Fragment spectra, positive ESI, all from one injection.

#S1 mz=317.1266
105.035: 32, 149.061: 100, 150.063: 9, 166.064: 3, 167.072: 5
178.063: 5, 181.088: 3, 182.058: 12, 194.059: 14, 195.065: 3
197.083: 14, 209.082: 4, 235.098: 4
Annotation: Likely Diethylene glycol dibenzoate, O=C(OCCOCCOC(=O)c1ccccc1)c1ccccc1 (C18H18O5, [M+H]+). The selected precursor is its M+2 isotope peak. Elutes at 2.5 min.

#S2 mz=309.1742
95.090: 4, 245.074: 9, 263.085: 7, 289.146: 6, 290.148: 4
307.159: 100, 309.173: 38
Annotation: Candidate ion formulas, none certain: C14H29O5S+, score 0.40. Elutes at 3.6 min.

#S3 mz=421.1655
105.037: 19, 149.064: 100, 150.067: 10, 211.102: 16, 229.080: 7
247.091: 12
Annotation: Candidate ion formulas, none certain: C17H29N2O8S+, score 0.08. Elutes at 3.8 min.

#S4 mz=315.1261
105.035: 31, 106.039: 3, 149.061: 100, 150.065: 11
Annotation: Likely Diethylene glycol dibenzoate, O=C(OCCOCCOC(=O)c1ccccc1)c1ccccc1 or a close isomer (C18H18O5, [M+H]+). Elutes at 2.7 min.
Structure candidates for C18H18O5 [M+H]+, most likely first: 0.48 Diethylene glycol dibenzoate, O=C(OCCOCCOC(=O)c1ccccc1)c1ccccc1; 0.52 other
Annotated peaks: m/z 105.035 C7H5O+; m/z 149.061 C9H9O2+ (C9H10O3 lost)

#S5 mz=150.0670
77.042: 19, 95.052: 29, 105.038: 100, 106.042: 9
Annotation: C7H8N3O+; most likely C7H7N3O as [M+H]+. No structure assigned. Much of the strong signal is not assigned to this ion. Elutes at 3.7 min.

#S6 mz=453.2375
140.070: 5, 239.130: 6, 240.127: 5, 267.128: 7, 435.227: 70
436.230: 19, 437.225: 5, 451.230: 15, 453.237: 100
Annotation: C19H34N4NaO7+; most likely C19H34N4O7 as [M+Na]+. No structure assigned. Another ion of the same compound would help confirm this. Elutes at 2.9 min.
Annotated peaks: m/z 267.128 C8H19N4O6+ (C11H15NaO lost); m/z 435.227 C19H32N4NaO6+ (H2O lost)

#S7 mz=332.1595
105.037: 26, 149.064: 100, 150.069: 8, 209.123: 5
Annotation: Best ion formula, uncertain: C16H27ClNO4+. A better scan would help confirm this. Much of the strong signal is not assigned to this ion. Elutes at 4.2 min.

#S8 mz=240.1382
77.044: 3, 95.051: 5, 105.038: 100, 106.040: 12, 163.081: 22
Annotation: Small ions: 95.051 C6H7O+. Candidate ion formulas, none certain: C8H22N3O3S+, score 0.47. Elutes at 4.4 min.

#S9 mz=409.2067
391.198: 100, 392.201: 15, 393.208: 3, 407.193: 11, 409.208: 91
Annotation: Mass differences fit H2O to 391.198. Candidate ion formulas, none certain: C23H26FN4O2+, score 0.50. If right, neutral C23H25FN4O2, [M+H]+. Elutes at 2.7 min.

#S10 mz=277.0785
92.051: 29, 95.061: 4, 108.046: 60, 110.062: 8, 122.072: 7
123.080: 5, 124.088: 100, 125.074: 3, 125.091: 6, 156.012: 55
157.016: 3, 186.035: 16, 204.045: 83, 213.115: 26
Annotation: C12H13N4O2S+; most likely C12H12N4O2S as [M+H]+. No structure assigned. Class: Benzene and substituted derivatives. Elutes at 2.6 min.
Annotated peaks: m/z 92.051 C6H6N+ (C6H7N3O2S lost); m/z 95.061 C5H7N2+ (C7H6N2O2S lost); m/z 108.046 C6H6NO+ (C6H7N3OS lost); m/z 110.062 C6H8NO+ (C6H5N3OS lost); m/z 122.072 C6H8N3+ (C6H5NO2S lost); m/z 123.080 C8H11O+ (C4H2N4OS lost); m/z 156.012 C6H6NO2S+ (C6H7N3 lost); m/z 186.035 C6H8N3O2S+ (C6H5N lost); m/z 213.115 C12H13N4+ (O2S lost)

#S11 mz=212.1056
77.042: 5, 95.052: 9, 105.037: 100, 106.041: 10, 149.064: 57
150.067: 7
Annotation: Candidate ion formulas, none certain: C6H18N3O3S+, score 0.31. Elutes at 3.7 min.

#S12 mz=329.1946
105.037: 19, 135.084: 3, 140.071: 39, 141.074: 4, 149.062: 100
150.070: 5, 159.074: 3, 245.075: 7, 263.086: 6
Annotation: Best ion formula, uncertain: C17H29O6+. Another ion of the same compound would help confirm this. Much of the strong signal is not assigned to this ion. Elutes at 3.5 min.

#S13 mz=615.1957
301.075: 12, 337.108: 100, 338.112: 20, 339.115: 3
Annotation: Best ion formula, uncertain: C26H40NaO11S2+. Another ion of the same compound would help confirm this. Elutes at 2.6 min.

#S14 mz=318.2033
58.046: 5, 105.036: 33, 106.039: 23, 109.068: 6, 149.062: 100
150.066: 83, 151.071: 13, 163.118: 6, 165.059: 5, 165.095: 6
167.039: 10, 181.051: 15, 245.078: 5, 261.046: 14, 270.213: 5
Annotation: Best ion formula, uncertain: C19H28NO3+. A better scan would help confirm this. Much of the strong signal is not assigned to this ion. Elutes at 3.5 min.

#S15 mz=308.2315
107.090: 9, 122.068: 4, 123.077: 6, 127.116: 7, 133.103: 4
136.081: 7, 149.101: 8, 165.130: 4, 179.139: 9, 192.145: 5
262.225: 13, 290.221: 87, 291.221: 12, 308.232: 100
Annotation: Mass differences fit H2O to 290.221, CH2O2 to 262.225. Candidate ion formulas, none certain: C17H30N3O2+, score 0.40. Elutes at 4.2 min.

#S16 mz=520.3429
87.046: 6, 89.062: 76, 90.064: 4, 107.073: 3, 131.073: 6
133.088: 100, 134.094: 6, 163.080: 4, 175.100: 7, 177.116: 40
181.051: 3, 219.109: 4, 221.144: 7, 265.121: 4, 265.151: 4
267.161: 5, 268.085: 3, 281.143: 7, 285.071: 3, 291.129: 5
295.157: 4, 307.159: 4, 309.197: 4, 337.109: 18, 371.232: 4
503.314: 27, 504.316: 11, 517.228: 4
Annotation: Mass differences fit NH3 to 503.314. Small ions: 87.046 C4H7O2+. Elutes at 3.2 min.

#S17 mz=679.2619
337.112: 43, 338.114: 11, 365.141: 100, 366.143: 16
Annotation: Candidate ion formulas, none certain: C33H43O15+, score 0.43. Elutes at 2.9 min.

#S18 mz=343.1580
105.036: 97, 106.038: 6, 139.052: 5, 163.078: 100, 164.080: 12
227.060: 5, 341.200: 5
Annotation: Ion formula C20H23O5+; adduct and structure open. A better scan would help confirm this. Much of the strong signal is not assigned to this ion. Elutes at 2.8 min.

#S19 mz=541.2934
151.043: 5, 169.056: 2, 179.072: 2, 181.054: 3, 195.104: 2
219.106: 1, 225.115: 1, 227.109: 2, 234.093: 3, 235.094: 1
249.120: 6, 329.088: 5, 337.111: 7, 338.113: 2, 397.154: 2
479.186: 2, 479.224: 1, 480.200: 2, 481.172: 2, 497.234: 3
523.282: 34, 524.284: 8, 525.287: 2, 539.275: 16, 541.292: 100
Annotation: Mass differences fit H2O to 523.282. Candidate ion formulas, none certain: C30H41N2O7+, score 0.37. Elutes at 3.1 min.

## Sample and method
Source: Homo sapiens
Mass spectrometer: maXis
Study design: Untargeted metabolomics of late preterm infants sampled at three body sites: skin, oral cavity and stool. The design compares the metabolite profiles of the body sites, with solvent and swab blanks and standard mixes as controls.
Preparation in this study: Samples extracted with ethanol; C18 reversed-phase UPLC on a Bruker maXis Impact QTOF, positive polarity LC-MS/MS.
Method: C18 RP-UPLC maXis Impact positive mode
Material: skin swab
Clinical group: healthy late preterm infant
Accession: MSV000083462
